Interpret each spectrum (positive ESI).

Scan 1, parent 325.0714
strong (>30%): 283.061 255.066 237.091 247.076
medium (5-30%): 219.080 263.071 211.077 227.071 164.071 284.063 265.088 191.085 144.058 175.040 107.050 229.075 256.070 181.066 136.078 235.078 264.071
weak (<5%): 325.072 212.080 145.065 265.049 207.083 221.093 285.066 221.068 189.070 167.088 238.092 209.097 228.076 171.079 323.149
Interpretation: Likely formula C18H12O6 ([M+H]+, ion C18H13O6+). Eluted at 214 s.
Annotated peaks: 325.072 C18H13O6+ precursor; 283.061 C16H11O5+ (loss of C2H2O); 265.049 C16H9O4+ (loss of C2H4O2); 263.071 C17H11O3+ (loss of CH2O3); 255.066 C15H11O4+ (loss of C3H2O2); 247.076 C17H11O2+ (loss of CH2O4); 237.091 C16H13O2+ (loss of C2O4); 235.078 C16H11O2+ (loss of C2H2O4); 227.071 C14H11O3+ (loss of C4H2O3); 219.080 C16H11O+; 211.077 C14H11O2+; 207.083 C15H11O+; 191.085 C15H11+; 189.070 C15H9+; 181.066 C13H9O+; 175.040 C10H7O3+; 107.050 C7H7O+

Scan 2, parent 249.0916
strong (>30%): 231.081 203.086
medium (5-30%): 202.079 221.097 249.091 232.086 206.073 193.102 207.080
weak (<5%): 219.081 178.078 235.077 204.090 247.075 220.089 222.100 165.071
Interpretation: Likely formula C17H12O2 ([M+H]+, ion C17H13O2+). Eluted at 219 s.
Annotated peaks: 249.091 C17H13O2+ precursor; 235.077 C16H11O2+ (loss of CH2); 231.081 C17H11O+ (loss of H2O); 221.097 C16H13O+ (loss of CO); 219.081 C16H11O+ (loss of CH2O); 207.080 C15H11O+ (loss of C2H2O); 203.086 C16H11+ (loss of CH2O2); 193.102 C15H13+ (loss of C2O2)
Structure candidates for C17H12O2 [M+H]+, most likely first: 3,3'-spirobi[indene]-4,4'-diol, Oc1cccc2c1C1(C=C2)C=Cc2cccc(O)c21: 8%; 10,12-dihydrobenzo[b]xanthen-9-one, O=C1C=Cc2cc3c(cc2C1)Cc1ccccc1O3: 6%; none of these: 86%

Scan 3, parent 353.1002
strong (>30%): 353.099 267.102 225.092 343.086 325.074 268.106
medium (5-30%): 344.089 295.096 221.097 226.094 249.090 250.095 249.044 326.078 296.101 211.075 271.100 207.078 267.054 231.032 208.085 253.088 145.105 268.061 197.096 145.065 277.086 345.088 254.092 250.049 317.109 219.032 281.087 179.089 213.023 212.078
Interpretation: Likely formula C18H18O6 ([M+Na]+, ion C18H18NaO6+). This scan alone may not settle the call. Eluted at 224 s.
Annotated peaks: 353.099 C18H18NaO6+ precursor; 271.100 C16H15O4+ (loss of C2H3NaO2); 253.088 C16H13O3+; 249.090 C15H14NaO2+; 231.032 C12H7O5+; 219.032 C11H7O5+; 207.078 C13H12NaO+; 145.065 C10H9O+

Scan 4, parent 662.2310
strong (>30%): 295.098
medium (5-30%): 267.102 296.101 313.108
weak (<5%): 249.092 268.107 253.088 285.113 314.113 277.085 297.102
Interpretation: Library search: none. Ranked ion formulas (unconfirmed): C28H40NO17+ 0.47. Eluted at 226 s.

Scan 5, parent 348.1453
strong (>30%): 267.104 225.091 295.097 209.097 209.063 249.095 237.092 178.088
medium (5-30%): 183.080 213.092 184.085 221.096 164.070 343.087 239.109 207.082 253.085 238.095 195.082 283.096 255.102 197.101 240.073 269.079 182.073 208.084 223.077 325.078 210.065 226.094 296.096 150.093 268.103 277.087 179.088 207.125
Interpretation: Ion formula probably C18H22NO6+. Eluted at 227 s.
Annotated peaks: 296.096 C17H14NO4+ (loss of CH8O2); 295.097 C18H15O4+ (loss of 2 H2O + NH3); 283.096 C17H15O4+ (loss of CH7NO2); 277.087 C18H13O3+ (loss of H9NO3); 267.104 C17H15O3+ (loss of CH7NO3); 255.102 C16H15O3+ (loss of C2H7NO3); 253.085 C16H13O3+ (loss of C2H9NO3); 249.095 C17H13O2+ (loss of CH9NO4); 239.109 C16H15O2+; 237.092 C16H13O2+; 225.091 C15H13O2+; 223.077 C15H11O2+; 221.096 C16H13O+; 213.092 C14H13O2+; 209.097 C15H13O+; 208.084 C7H14NO6+; 207.082 C15H11O+; 195.082 C14H11O+; 183.080 C13H11O+; 179.088 C14H11+; 178.088 C10H12NO2+; 150.093 C9H12NO+

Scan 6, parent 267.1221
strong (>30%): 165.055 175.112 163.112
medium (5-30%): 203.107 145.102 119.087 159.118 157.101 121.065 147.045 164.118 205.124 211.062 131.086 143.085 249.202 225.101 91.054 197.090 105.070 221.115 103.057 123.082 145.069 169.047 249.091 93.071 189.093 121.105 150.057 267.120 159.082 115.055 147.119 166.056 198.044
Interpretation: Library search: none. Ranked ion formulas (unconfirmed): C14H19O5+ 0.85. If C14H19O5+: peaks explained: 211.062 C10H11O5+, 205.124 C13H17O2+, 203.107 C13H15O2+, 189.093 C12H13O2+, 175.112 C12H15O+, 165.055 C9H9O3+, 163.112 C11H15O+, 159.118 C12H15+, 159.082 C11H11O+, 157.101 C12H13+, 147.119 C11H15+, 147.045 C9H7O2+, 145.102 C11H13+, 143.085 C11H11+, 131.086 C10H11+, 123.082 C8H11O+, 121.065 C8H9O+, 119.087 C9H11+, 115.055 C9H7+, 105.070 C8H9+, 93.071 C7H9+, 91.054 C7H7+. Precursor loses CH2O2 + H2O to 203.107, C6H10O4 to 121.065. Eluted at 229 s.

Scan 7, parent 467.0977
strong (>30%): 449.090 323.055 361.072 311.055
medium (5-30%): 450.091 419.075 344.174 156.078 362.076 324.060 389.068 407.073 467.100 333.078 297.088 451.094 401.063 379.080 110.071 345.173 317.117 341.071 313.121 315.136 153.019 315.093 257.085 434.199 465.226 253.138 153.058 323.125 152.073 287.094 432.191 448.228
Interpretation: Likely formula C24H18O10 ([M+H]+, ion C24H19O10+). Eluted at 234 s.
Annotated peaks: 467.100 C24H19O10+ precursor; 449.090 C24H17O9+ (loss of H2O); 419.075 C23H15O8+ (loss of CH4O2); 389.068 C22H13O7+ (loss of C2H6O3); 379.080 C21H15O7+ (loss of C3H4O3); 361.072 C21H13O6+; 341.071 C18H13O7+; 333.078 C20H13O5+; 323.055 C18H11O6+; 317.117 C21H17O3+; 311.055 C17H11O6+; 287.094 C16H15O5+; 153.019 C7H5O4+

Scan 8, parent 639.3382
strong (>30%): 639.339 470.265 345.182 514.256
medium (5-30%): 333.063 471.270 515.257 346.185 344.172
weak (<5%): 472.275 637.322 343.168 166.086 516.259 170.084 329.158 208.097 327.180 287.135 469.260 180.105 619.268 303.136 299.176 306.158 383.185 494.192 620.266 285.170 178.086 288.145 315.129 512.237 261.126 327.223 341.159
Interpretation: Ion formula probably C34H47N4O8+. Eluted at 237 s.
Annotated peaks: 639.339 C34H47N4O8+ precursor; 514.256 C27H36N3O7+; 470.265 C26H36N3O5+; 345.182 C19H25N2O4+; 344.172 C16H26NO7+; 170.084 C8H12NO3+

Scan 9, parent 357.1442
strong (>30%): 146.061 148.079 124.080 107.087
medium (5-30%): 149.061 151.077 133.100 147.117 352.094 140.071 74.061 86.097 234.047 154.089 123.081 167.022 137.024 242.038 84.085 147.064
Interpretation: Likely formula C17H22N2O5 ([M+Na]+, ion C17H22N2NaO5+). This ion alone may not settle the call. Eluted at 239 s.
Annotated peaks: 154.089 C8H12NO2+; 151.077 C9H11O2+; 149.061 C9H9O2+; 147.117 C11H15+; 146.061 C9H8NO+; 140.071 C7H10NO2+; 137.024 C7H5O3+; 123.081 C8H11O+; 107.087 C8H11+; 86.097 C5H12N+; 74.061 C3H8NO+

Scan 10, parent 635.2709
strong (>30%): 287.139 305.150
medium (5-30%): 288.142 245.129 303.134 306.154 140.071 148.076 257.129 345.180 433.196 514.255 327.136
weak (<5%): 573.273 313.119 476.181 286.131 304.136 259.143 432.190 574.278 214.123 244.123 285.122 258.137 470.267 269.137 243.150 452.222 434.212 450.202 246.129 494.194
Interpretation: Likely formula C33H38N4O9 ([M+H]+, ion C33H39N4O9+). Class: Tetrapyrroles and derivatives. Eluted at 240 s.
Annotated peaks: 573.273 C32H37N4O6+ (loss of CH2O3); 514.255 C27H36N3O7+; 257.129 C15H17N2O2+; 245.129 C14H17N2O2+; 148.076 C9H10NO+; 140.071 C7H10NO2+

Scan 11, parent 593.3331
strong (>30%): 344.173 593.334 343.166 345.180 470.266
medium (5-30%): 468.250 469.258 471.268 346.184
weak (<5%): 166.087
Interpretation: Likely formula C33H44N4O6 ([M+H]+, ion C33H45N4O6+). Class: Tetrapyrroles and derivatives. Eluted at 249 s.
Annotated peaks: 593.334 C33H45N4O6+ precursor; 470.266 C26H36N3O5+; 469.258 C28H37O6+; 468.250 C26H34N3O5+
Structure candidates for C33H44N4O6 [M+H]+, most likely first: CCC1=C(C)C(=O)NC1CC1=NC(=Cc2[nH]c(CC3NC(=O)C(CC)C3C)c(C)c2CCC(=O)O)C(CCC(=O)O)=C1C (in silico): 12%; CCC=C(C)C(Cc1[nH]c(C=C2N=C(CC3NC(=O)C(C)=C3CC)C(C)=C2CCC(=O)O)c(CCC(=O)O)c1C)NC=O: 4%; none of these: 84%

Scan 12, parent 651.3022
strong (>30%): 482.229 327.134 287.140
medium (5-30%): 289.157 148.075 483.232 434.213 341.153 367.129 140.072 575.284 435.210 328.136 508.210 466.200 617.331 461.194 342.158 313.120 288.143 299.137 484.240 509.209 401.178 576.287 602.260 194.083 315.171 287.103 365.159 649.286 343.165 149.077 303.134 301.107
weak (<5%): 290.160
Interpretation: Likely formula C34H42N4O9 ([M+H]+, ion C34H43N4O9+). Eluted at 250 s.
Annotated peaks: 575.284 C32H39N4O6+ (loss of C2H4O3); 482.229 C26H32N3O6+; 466.200 C25H28N3O6+; 435.210 C17H31N4O9+; 315.171 C18H23N2O3+; 313.120 C17H17N2O4+; 287.140 C16H19N2O3+; 287.103 C15H15N2O4+; 194.083 C10H12NO3+; 140.072 C7H10NO2+

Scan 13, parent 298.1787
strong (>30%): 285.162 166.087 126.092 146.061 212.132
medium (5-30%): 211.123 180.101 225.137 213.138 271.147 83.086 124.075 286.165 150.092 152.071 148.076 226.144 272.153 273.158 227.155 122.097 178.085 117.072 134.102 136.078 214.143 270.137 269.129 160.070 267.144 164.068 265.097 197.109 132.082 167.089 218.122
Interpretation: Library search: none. No confident formula. Fragments with one fitting formula: 132.082 C9H10N+, 83.086 C6H11+. Eluted at 251 s.

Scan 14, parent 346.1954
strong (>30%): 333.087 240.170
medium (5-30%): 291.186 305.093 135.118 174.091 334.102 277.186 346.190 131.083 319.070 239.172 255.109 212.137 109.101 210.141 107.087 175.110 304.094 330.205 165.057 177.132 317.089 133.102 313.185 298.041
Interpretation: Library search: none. No confident formula. Fragments with one fitting formula: 135.118 C10H15+, 107.087 C8H11+. Eluted at 258 s.

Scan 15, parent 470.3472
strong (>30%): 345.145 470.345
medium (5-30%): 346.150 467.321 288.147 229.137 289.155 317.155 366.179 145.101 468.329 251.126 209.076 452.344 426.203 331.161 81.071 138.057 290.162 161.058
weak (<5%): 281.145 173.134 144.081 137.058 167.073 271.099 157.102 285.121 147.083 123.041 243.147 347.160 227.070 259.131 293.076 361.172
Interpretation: Ion formula probably C26H48NO6+. This scan alone may not settle the call. Some main peaks are unassigned, so the spectrum may be mixed. Eluted at 260 s.

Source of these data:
Source: Ceratotherium simum simum
MS platform: maXis
Study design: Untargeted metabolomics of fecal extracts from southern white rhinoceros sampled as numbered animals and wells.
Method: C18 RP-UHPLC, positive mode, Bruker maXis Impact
Material: feces
Extract: methanol
Data set: SD Zoo - TheWilds - Maxis
